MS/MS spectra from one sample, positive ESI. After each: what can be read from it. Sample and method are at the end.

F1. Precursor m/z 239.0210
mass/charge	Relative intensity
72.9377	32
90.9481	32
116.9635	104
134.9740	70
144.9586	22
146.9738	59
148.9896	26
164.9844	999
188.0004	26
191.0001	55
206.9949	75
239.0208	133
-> Reads as iron adduct ion (FeC6H15O6+). Confidence 0.93. RT 960 s.

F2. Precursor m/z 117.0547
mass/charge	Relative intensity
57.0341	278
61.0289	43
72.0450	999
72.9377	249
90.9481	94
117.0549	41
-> The ion is C5H9O3+. Possibly formed in the source. Some main peaks are unassigned, so the spectrum may be mixed. RT 961 s.

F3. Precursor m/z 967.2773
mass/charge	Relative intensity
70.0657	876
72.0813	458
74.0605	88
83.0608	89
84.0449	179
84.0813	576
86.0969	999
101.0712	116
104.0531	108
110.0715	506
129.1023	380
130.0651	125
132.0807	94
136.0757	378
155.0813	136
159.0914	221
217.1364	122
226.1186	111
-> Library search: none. No formula scored well. Low-mass fragments fit 110.0715 C5H8N3+, 101.0712 C4H9N2O+, 86.0969 C5H12N+, 84.0813 C5H10N+, 84.0449 C4H6NO+, 83.0608 C4H7N2+, 74.0605 C3H8NO+, 72.0813 C4H10N+, 70.0657 C4H8N+. Possible markers: 110.0715 (histidine immonium), 86.0969 (leucine or isoleucine immonium), 84.0813 (lysine or pipecolate immonium). RT 963 s.

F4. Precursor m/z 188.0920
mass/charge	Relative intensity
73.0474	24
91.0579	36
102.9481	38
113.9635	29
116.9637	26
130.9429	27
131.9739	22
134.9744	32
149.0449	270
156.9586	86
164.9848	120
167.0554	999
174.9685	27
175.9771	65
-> Reads as siloxane background ion. Confidence 0.95. RT 965 s.

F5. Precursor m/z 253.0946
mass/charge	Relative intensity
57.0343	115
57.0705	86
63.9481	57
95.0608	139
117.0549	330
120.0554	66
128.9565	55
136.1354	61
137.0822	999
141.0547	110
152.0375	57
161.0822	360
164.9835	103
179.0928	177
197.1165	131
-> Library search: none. No formula scored well. Low-mass fragments fit 161.0822 C8H9N4+, 137.0822 C6H9N4+, 120.0554 C6H6N3+, 117.0549 C5H9O3+, 95.0608 C5H7N2+, 57.0705 C4H9+, 57.0343 C3H5O+. RT 967 s.

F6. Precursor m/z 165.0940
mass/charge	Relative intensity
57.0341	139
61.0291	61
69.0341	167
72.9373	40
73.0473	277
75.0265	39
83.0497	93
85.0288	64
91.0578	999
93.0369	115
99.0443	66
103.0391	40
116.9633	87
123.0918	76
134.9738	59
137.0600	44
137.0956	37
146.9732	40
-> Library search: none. Formula candidates: C7H17O2S+, score 0.38. Low-mass fragments fit 61.0291 C2H5O2+. RT 979 s.

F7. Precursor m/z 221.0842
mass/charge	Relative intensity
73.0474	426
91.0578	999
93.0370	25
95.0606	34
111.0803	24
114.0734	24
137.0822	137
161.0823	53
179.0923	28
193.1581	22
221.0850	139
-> Reads as metal adduct ion. Confidence 0.97. RT 980 s.

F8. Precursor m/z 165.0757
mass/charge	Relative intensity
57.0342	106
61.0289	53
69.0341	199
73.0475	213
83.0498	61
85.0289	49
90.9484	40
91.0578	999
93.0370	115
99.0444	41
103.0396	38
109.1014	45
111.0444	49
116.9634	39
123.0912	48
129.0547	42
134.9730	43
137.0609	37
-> Ion C6H13O5+, likely [M+H]+ of C6H12O5; structure open. Some main peaks are unassigned, so the spectrum may be mixed. RT 981 s.

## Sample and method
Acquired on: Q Exactive HF
Run type: blank
Project: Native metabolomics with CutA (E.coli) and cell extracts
